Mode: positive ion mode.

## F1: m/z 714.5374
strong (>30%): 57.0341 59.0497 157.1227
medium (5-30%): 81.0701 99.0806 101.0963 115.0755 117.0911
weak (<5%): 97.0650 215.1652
Tentative composition C36H76NO12+. Estimated probability 0.57. Retention time: 11.3 min.
Fragment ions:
  m/z 57.0341 C3H5O+
  m/z 59.0497 C3H7O+
  m/z 81.0701 C6H9+
  m/z 97.0650 C6H9O+
  m/z 99.0806 C6H11O+
  m/z 101.0963 C6H13O+
  m/z 115.0755 C6H11O2+
  m/z 117.0911 C6H13O2+
  m/z 157.1227 C9H17O2+
  m/z 215.1652 C12H23O3+
Chance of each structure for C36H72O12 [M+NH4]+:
  C=CCOCC(C)OCC(C)OCC(C)OCC(C)OCC(C)OCC(C)OCC(C)OCC(C)OCC(C)OCC(C)OCC(C)O (in silico) 14%
  something else 86%

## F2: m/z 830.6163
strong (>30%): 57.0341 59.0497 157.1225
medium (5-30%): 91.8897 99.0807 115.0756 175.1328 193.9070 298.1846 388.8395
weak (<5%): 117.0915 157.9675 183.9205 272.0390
C42H88NO14+; most likely C42H84O14 as [M+NH4]+. No structure assigned. Estimated probability 0.81. Retention time: 11.2 min.
Fragment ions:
  m/z 57.0341 C3H5O+
  m/z 59.0497 C3H7O+
  m/z 99.0807 C6H11O+
  m/z 115.0756 C6H11O2+
  m/z 117.0915 C6H13O2+
  m/z 157.1225 C9H17O2+
  m/z 175.1328 C9H19O3+
Chance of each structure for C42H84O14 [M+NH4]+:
  C=CCOC(C)COC(C)COC(C)COC(C)COC(C)COC(C)COC(C)COC(C)COC(C)COC(C)COC(C)COC(C)COC(C)CO (in silico) 15%
  C=CCOCC(C)OCC(C)OCC(C)OCC(C)OCC(C)OCC(C)OCC(C)OCC(C)OCC(C)OCC(C)OCC(C)OCC(C)OCC(C)O (in silico) 6%
  something else 79%

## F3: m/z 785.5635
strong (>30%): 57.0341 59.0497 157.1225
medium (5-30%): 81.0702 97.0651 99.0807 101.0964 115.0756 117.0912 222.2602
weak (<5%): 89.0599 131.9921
Small ions: 157.1225 C9H17O2+, 117.0912 C6H13O2+, 115.0756 C6H11O2+, 101.0964 C6H13O+, 99.0807 C6H11O+, 97.0651 C6H9O+, 81.0702 C6H9+, 59.0497 C3H7O+, 57.0341 C3H5O+. Retention time: 11.2 min.

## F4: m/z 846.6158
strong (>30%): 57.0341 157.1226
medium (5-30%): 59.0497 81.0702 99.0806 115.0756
C42H88NO15+; most likely C42H84O15 as [M+NH4]+. No structure assigned. Class: Organooxygen compounds. Estimated probability 0.73. Retention time: 11.2 min.
Fragment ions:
  m/z 57.0341 C3H5O+
  m/z 59.0497 C3H7O+
  m/z 81.0702 C6H9+
  m/z 99.0806 C6H11O+
  m/z 115.0756 C6H11O2+
  m/z 157.1226 C9H17O2+
Chance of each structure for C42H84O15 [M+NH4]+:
  CC(O)COC(C)COC(C)COC(C)COC(C)COC(C)COC(C)COC(C)COC(C)COC(C)COC(C)COC(C)COC(C)COCC1CO1 (in silico) 7%
  CC(CO)OCC(C)OCC(C)OCC(C)OCC(C)OCC(C)OCC(C)OCC(C)OCC(C)OCC(C)OCC(C)OCC(C)OCC(C)OCC1CO1 (in silico) 6%
  something else 87%

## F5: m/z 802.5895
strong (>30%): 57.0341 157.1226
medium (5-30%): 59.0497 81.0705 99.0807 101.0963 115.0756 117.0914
Tentative composition C40H84NO14+. Estimated probability 0.67. Retention time: 11.2 min.
Fragment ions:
  m/z 57.0341 C3H5O+
  m/z 59.0497 C3H7O+
  m/z 81.0705 C6H9+
  m/z 99.0807 C6H11O+
  m/z 101.0963 C6H13O+
  m/z 115.0756 C6H11O2+
  m/z 117.0914 C6H13O2+
  m/z 157.1226 C9H17O2+

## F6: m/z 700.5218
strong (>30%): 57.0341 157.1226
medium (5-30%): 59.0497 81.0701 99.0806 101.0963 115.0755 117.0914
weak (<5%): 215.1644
C35H74NO12+; most likely C35H70O12 as [M+NH4]+. No structure assigned. Class: Organooxygen compounds. Estimated probability 0.81. Retention time: 11.1 min.
Fragment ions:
  m/z 57.0341 C3H5O+
  m/z 59.0497 C3H7O+
  m/z 81.0701 C6H9+
  m/z 99.0806 C6H11O+
  m/z 101.0963 C6H13O+
  m/z 115.0755 C6H11O2+
  m/z 117.0914 C6H13O2+
  m/z 157.1226 C9H17O2+
  m/z 215.1644 C12H23O3+

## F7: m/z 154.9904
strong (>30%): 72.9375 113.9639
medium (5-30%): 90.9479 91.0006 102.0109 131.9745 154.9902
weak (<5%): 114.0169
Likely inorganic or metal-containing ion. Estimated probability 0.80. Retention time: 11.2 min.

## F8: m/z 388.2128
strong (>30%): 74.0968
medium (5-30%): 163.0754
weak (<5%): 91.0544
Composition C22H30NO5+; not identified further. A better scan would help confirm this. Estimated probability 0.93. Retention time: 11.2 min.
Fragment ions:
  m/z 91.0544 C7H7+
  m/z 163.0754 C10H11O2+

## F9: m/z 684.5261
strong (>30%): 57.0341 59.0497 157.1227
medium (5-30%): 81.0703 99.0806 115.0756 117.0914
C35H74NO11+; most likely C35H70O11 as [M+NH4]+. No structure assigned. Estimated probability 0.90. Retention time: 11.1 min.
Fragment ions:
  m/z 57.0341 C3H5O+
  m/z 59.0497 C3H7O+
  m/z 81.0703 C6H9+
  m/z 99.0806 C6H11O+
  m/z 115.0756 C6H11O2+
  m/z 117.0914 C6H13O2+
  m/z 157.1227 C9H17O2+

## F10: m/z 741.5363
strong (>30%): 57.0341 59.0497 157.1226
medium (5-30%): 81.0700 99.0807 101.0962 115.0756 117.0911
Tentative composition C38H77O13+. Another ion of the same compound would help confirm this. Estimated probability 0.89. Retention time: 11.2 min.
Fragment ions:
  m/z 57.0341 C3H5O+
  m/z 59.0497 C3H7O+
  m/z 81.0700 C6H9+
  m/z 99.0807 C6H11O+
  m/z 101.0962 C6H13O+
  m/z 115.0756 C6H11O2+
  m/z 117.0911 C6H13O2+
  m/z 157.1226 C9H17O2+

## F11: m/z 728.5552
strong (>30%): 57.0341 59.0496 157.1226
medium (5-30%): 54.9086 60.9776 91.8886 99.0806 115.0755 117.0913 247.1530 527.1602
Small ions: 157.1226 C9H17O2+, 117.0913 C6H13O2+, 115.0755 C6H11O2+, 99.0806 C6H11O+, 59.0496 C3H7O+, 57.0341 C3H5O+. Retention time: 11.1 min.

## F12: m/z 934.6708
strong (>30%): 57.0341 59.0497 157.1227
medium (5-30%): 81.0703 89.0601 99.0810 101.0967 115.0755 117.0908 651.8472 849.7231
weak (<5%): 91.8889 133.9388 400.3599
Small ions: 157.1227 C9H17O2+, 117.0908 C6H13O2+, 115.0755 C6H11O2+, 101.0967 C6H13O+, 99.0810 C6H11O+, 89.0601 C4H9O2+, 81.0703 C6H9+, 59.0497 C3H7O+, 57.0341 C3H5O+. Retention time: 11.2 min.

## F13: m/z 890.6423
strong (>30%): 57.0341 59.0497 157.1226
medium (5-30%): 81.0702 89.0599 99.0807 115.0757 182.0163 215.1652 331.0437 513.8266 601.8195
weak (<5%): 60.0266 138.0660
Small ions: 157.1226 C9H17O2+, 115.0757 C6H11O2+, 99.0807 C6H11O+, 89.0599 C4H9O2+, 81.0702 C6H9+, 59.0497 C3H7O+, 57.0341 C3H5O+. Retention time: 11.2 min.

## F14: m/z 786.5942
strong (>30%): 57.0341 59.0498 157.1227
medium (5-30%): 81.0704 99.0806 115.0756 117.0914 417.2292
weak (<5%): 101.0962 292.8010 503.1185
Small ions: 157.1227 C9H17O2+, 117.0914 C6H13O2+, 115.0756 C6H11O2+, 99.0806 C6H11O+, 81.0704 C6H9+, 59.0498 C3H7O+, 57.0341 C3H5O+. Retention time: 11.3 min.

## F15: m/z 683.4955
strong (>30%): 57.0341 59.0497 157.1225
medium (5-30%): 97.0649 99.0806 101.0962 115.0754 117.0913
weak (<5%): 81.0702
Tentative composition C35H71O12+. Another ion of the same compound would help confirm this. Estimated probability 0.81. Retention time: 11.1 min.
Fragment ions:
  m/z 57.0341 C3H5O+
  m/z 59.0497 C3H7O+
  m/z 81.0702 C6H9+
  m/z 97.0649 C6H9O+
  m/z 99.0806 C6H11O+
  m/z 101.0962 C6H13O+
  m/z 115.0754 C6H11O2+
  m/z 117.0913 C6H13O2+
  m/z 157.1225 C9H17O2+

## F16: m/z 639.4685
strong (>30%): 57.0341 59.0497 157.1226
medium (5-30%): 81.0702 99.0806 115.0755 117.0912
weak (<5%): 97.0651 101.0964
Tentative composition C33H67O11+. Class: Organooxygen compounds. Estimated probability 0.66. Retention time: 11.1 min.
Fragment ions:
  m/z 57.0341 C3H5O+
  m/z 59.0497 C3H7O+
  m/z 81.0702 C6H9+
  m/z 97.0651 C6H9O+
  m/z 99.0806 C6H11O+
  m/z 101.0964 C6H13O+
  m/z 115.0755 C6H11O2+
  m/z 117.0912 C6H13O2+
  m/z 157.1226 C9H17O2+
Chance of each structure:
  PPG (11), CC(O)COC(C)COC(C)COC(C)COC(C)COC(C)COC(C)COC(C)COC(C)COC(C)COC(C)CO as [M+H-H2O]+ 8%
  C=CCOCC(C)OCC(C)OCC(C)OCC(C)OCC(C)OCC(C)OCC(C)OCC(C)OCC(C)OCC(C)O as [M+H]+ (in silico) 6%
  C=CCOC(C)COC(C)COC(C)COC(C)COC(C)COC(C)COC(C)COC(C)COC(C)COC(C)CO as [M+H]+ (in silico) 6%
  something else 80%

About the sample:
Instrument: Q Exactive
Extract: methanol-water 1:1
Method: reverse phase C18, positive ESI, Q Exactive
Material: Buns
Dataset: Burger ingredients common human diet
Keywords: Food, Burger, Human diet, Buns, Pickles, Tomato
